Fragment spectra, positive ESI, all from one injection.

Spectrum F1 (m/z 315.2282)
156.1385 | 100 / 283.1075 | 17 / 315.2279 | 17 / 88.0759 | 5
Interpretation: C16H31N2O4+; most likely C16H30N2O4 as [M+H]+. No structure assigned. Likely class: Carboxylic acids and derivatives. Estimated probability 0.71. Retention 6.7 min.
Peak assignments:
- 315.2279 C16H31N2O4+ (precursor)
- 156.1385 C9H18NO+ (loss of C7H13NO3)
- 88.0759 C4H10NO+

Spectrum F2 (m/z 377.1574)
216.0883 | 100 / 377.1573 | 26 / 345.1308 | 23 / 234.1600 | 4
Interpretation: Neutral losses: CH4O to 345.1308. No confident formula. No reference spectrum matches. Retention 6.7 min.

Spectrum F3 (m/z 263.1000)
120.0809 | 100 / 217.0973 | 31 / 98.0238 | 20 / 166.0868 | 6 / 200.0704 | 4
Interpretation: By mass alone: 120.0809 C8H10N+, 98.0238 C4H4NO2+. No confident formula. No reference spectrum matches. Retention 6.9 min.

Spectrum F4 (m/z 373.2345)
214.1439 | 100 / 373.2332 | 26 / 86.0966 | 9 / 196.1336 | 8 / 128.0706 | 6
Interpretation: Tentative composition C18H33N2O6+. Estimated probability 0.51. Retention 6.9 min.
Peak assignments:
- 373.2332 C18H33N2O6+ (precursor)
- 214.1439 C11H20NO3+ (loss of C7H13NO3)
- 196.1336 C11H18NO2+ (loss of C7H15NO4)
- 128.0706 C6H10NO2+
- 86.0966 C5H12N+

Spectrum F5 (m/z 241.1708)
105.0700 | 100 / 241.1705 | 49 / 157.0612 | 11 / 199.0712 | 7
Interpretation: C16H21N2+; most likely C16H20N2 as [M+H]+. No structure assigned. Likely class: Benzene and substituted derivatives. Estimated probability 0.87. Retention 7.0 min.
Peak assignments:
- 241.1705 C16H21N2+ (precursor)
- 105.0700 C8H9+ (loss of C8H12N2)
Candidates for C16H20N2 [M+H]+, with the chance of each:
- 4-[2-[(4-methylphenyl)methylamino]ethyl]aniline, Cc1ccc(CNCCc2ccc(N)cc2)cc1: 26%
- something else: 74%

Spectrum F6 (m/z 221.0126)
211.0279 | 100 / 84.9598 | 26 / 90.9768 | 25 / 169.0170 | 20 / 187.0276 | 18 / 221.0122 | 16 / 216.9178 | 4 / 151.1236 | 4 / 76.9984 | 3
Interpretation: Probably not a sample metabolite as such: calcium adduct ion, CaC9H9O4+. Estimated probability 0.63. Retention 7.0 min.

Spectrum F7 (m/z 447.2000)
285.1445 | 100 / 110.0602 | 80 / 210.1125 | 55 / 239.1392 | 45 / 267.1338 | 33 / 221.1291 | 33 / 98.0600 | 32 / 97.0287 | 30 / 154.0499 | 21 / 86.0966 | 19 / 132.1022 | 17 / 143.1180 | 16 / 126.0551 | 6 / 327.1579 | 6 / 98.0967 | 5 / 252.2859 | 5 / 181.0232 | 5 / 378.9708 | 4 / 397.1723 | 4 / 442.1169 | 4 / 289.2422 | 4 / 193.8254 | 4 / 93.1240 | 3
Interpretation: By mass alone: 98.0967 C6H12N+, 86.0966 C5H12N+. No confident formula. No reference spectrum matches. Retention 7.1 min.

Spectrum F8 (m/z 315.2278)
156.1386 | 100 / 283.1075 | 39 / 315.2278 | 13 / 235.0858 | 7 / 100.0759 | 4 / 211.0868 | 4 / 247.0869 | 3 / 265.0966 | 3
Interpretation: C16H31N2O4+; most likely C16H30N2O4 as [M+H]+. No structure assigned. Likely class: Carboxylic acids and derivatives. Estimated probability 0.71. Retention 7.1 min.
Peak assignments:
- 315.2278 C16H31N2O4+ (precursor)
- 156.1386 C9H18NO+ (loss of C7H13NO3)
- 100.0759 C5H10NO+

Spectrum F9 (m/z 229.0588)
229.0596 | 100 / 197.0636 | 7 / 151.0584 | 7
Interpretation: Tentative composition C10H10N2NaO3+. This scan alone may not settle the call. Retention 7.1 min.

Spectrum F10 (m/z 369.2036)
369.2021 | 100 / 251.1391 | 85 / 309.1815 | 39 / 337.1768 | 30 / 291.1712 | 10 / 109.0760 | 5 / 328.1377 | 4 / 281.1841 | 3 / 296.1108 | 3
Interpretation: Neutral losses: CH4O to 337.1768, C2H4O2 to 309.1815. By mass alone: 109.0760 C6H9N2+. Ranked ion formulas (unconfirmed): C18H29N2O6+ (score 0.11, explains 74%). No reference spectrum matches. Retention 7.2 min.

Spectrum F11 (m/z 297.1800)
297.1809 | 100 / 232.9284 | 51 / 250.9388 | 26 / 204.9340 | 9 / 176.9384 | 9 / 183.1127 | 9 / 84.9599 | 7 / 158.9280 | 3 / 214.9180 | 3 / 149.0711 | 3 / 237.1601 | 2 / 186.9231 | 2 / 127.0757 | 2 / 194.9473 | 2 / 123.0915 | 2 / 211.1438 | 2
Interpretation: Likely inorganic or metal-containing ion. Estimated probability 0.80. Retention 7.2 min.

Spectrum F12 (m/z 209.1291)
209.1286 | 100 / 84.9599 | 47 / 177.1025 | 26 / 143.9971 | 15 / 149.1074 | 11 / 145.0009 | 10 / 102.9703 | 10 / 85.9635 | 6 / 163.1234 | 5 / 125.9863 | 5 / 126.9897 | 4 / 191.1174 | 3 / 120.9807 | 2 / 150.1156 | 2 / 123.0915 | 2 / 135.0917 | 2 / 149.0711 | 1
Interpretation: Tentative composition C11H17N2O2+. Retention 7.3 min.

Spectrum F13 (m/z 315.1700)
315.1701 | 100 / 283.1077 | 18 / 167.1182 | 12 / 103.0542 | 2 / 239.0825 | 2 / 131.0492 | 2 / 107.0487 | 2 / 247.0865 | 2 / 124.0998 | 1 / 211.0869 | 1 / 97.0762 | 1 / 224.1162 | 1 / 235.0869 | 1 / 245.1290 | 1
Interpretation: By mass alone: 103.0542 C8H7+, 97.0762 C5H9N2+. No confident formula. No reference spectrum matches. Retention 7.3 min.

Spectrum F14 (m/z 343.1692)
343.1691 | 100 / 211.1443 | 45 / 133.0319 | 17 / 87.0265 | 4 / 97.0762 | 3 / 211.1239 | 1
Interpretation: By mass alone: 97.0762 C5H9N2+. Ranked ion formulas (unconfirmed): C16H27N2O4S+ (score 0.28, explains 76%). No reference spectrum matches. Retention 7.3 min.

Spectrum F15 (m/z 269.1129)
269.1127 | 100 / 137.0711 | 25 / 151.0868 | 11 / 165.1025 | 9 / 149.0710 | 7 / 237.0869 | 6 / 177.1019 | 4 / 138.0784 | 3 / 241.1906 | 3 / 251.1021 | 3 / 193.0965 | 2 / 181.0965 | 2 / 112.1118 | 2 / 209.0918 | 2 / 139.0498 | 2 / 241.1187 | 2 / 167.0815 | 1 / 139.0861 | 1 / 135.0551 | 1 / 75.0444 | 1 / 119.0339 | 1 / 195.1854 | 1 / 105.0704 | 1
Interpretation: C12H17N2O5+; most likely C12H16N2O5 as [M+H]+. No structure assigned. This scan alone may not settle the call. Estimated probability 0.80. Retention 7.5 min.
Peak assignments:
- 269.1127 C12H17N2O5+ (precursor)
- 251.1021 C12H15N2O4+ (loss of H2O)
- 241.1187 C11H17N2O4+ (loss of CO)
- 237.0869 C11H13N2O4+ (loss of CH4O)
- 209.0918 C10H13N2O3+ (loss of C2H4O2)
- 193.0965 C10H13N2O2+ (loss of C2H4O3)
- 181.0965 C9H13N2O2+ (loss of C3H4O3)
- 177.1019 C10H13N2O+ (loss of C2H4O4)
- 167.0815 C8H11N2O2+ (loss of C4H6O3)
- 165.1025 C9H13N2O+ (loss of C3H4O4)
- 151.0868 C8H11N2O+ (loss of C4H6O4)
- 149.0710 C8H9N2O+ (loss of C4H8O4)
- 139.0861 C7H11N2O+ (loss of C5H6O4)
- 139.0498 C6H7N2O2+ (loss of C6H10O3)
- 138.0784 C7H10N2O+•
- 137.0711 C7H9N2O+ (loss of C5H8O4)
- 135.0551 C7H7N2O+ (loss of C5H10O4)
- 119.0339 C4H7O4+ (loss of C8H10N2O)
- 112.1118 C7H14N+ (loss of C5H3NO5)
- 75.0444 C3H7O2+ (loss of C9H10N2O3)

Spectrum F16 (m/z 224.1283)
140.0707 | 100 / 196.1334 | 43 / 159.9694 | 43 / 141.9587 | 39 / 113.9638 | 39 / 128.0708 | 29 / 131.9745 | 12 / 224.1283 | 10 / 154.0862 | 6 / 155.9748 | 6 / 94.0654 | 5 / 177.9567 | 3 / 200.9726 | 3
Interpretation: Tentative composition C12H18NO3+. Estimated probability 0.81. Retention 7.6 min.
Peak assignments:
- 224.1283 C12H18NO3+ (precursor)
- 196.1334 C11H18NO2+ (loss of CO)
- 154.0862 C8H12NO2+ (loss of C4H6O)
- 140.0707 C7H10NO2+ (loss of C5H8O)
- 128.0708 C6H10NO2+ (loss of C6H8O)
- 94.0654 C6H8N+ (loss of C6H10O3)

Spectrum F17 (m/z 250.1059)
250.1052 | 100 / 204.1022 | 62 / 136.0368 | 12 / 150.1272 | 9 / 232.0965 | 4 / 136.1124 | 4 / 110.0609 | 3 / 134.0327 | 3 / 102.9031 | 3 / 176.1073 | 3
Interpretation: The ion is C11H17NNaO4+. Another ion of the same compound would help confirm this. Retention 7.7 min.

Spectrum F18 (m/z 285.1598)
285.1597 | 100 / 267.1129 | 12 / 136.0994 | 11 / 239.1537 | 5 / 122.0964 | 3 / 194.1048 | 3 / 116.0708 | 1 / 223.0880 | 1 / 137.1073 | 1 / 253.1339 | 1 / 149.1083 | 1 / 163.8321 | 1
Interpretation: C17H21N2O2+; most likely C17H20N2O2 as [M+H]+. No structure assigned. Likely class: Carboxylic acids and derivatives. Estimated probability 0.80. Retention 7.7 min.
Peak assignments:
- 285.1597 C17H21N2O2+ (precursor)
- 253.1339 C16H17N2O+ (loss of CH4O)
- 239.1537 C16H19N2+ (loss of CH2O2)
- 223.0880 C14H11N2O+ (loss of C3H10O)
- 194.1048 C10H14N2O2+•
- 149.1083 C9H13N2+ (loss of C8H8O2)
- 137.1073 C8H13N2+ (loss of C9H8O2)
- 136.0994 C8H12N2+•
- 122.0964 C8H12N+ (loss of C9H9NO2)
- 116.0708 C5H10NO2+ (loss of C12H11N)
Candidates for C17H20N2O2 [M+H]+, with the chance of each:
- 2-[4-(dimethylamino)anilino]-3-phenylpropanoic acid, CN(C)c1ccc(NC(Cc2ccccc2)C(=O)O)cc1: 32%
- something else: 68%

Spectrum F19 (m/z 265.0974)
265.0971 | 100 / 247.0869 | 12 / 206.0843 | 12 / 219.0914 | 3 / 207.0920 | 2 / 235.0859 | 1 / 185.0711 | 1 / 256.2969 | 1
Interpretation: Likely Perlolyrine, OCc1ccc(-c2nccc3c2[nH]c2ccccc23)o1 (C16H12N2O2, [M+H]+). Estimated probability 0.73. Retention 8.1 min.
Peak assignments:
- 265.0971 C16H13N2O2+ (precursor)
- 247.0869 C16H11N2O+ (loss of H2O)
- 235.0859 C15H11N2O+ (loss of CH2O)
- 219.0914 C15H11N2+ (loss of CH2O2)
- 207.0920 C14H11N2+ (loss of C2H2O2)
- 206.0843 C14H10N2+•
- 185.0711 C11H9N2O+ (loss of C5H4O)
Candidates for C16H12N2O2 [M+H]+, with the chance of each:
- Perlolyrine, OCc1ccc(-c2nccc3c2[nH]c2ccccc23)o1: 73%
- something else: 27%

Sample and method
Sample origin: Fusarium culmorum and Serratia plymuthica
Acquired on: Q-Exactive
Preparation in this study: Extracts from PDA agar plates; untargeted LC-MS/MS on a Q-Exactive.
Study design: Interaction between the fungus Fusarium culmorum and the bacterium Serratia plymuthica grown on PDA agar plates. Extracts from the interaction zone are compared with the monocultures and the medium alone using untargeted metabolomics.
Treatment: co-culture interaction zone
Medium: PDA agar
Study: Fusarium - Serratia Interaction
Keywords: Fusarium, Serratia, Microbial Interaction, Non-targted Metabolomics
